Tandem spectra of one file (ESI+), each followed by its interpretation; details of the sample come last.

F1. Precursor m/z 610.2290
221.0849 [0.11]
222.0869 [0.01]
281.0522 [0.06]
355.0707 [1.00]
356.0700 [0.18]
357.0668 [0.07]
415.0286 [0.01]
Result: Reads as siloxane background ion. Estimated probability 0.95. RT 5.8 min.

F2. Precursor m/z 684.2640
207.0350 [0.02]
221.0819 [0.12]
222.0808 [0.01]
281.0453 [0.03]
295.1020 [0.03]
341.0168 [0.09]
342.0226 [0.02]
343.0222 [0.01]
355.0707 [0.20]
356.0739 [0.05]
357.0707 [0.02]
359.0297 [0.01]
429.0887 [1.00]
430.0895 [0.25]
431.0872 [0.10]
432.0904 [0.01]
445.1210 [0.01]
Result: Reads as siloxane background ion. Estimated probability 0.95. RT 8.5 min.

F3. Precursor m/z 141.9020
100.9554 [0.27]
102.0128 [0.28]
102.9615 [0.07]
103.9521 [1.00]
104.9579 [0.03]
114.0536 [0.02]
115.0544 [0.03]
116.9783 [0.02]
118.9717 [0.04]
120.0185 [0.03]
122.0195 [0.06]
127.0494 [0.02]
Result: Reads as inorganic or metal-containing ion. Estimated probability 0.80. RT 9.5 min.

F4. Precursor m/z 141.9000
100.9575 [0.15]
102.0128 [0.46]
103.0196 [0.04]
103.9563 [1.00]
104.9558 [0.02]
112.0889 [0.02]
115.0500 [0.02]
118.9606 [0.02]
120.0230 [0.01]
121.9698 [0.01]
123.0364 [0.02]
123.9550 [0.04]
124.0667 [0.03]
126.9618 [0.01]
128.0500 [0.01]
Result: Reads as inorganic or metal-containing ion. Estimated probability 0.80. RT 9.5 min.

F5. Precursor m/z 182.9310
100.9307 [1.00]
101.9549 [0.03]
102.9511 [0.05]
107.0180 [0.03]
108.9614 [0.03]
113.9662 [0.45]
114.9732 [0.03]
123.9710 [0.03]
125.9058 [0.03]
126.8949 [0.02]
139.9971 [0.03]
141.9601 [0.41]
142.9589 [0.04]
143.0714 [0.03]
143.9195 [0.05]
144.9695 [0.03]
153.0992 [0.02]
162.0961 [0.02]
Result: Reads as inorganic or metal-containing ion. Estimated probability 0.80. RT 9.6 min.

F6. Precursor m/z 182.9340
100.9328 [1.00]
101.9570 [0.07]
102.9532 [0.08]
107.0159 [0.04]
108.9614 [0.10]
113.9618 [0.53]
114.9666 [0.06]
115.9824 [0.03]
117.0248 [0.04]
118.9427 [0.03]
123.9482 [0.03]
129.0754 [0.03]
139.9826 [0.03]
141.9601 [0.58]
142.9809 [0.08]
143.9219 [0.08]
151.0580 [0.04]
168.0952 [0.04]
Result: Reads as inorganic or metal-containing ion. This scan alone may not settle the call. Estimated probability 0.78. RT 9.6 min.

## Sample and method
Species: Gambierdiscus balechii
Material: dinoflagellate cell extract
Strain: Gtox112513
Method: DDA UPLC-HRMS/MS
Title: Global mass spectrometric analysis reveals chemical diversity of secondary metabolites and 44-methylgambierone production in Philippine Gambierdiscus strains
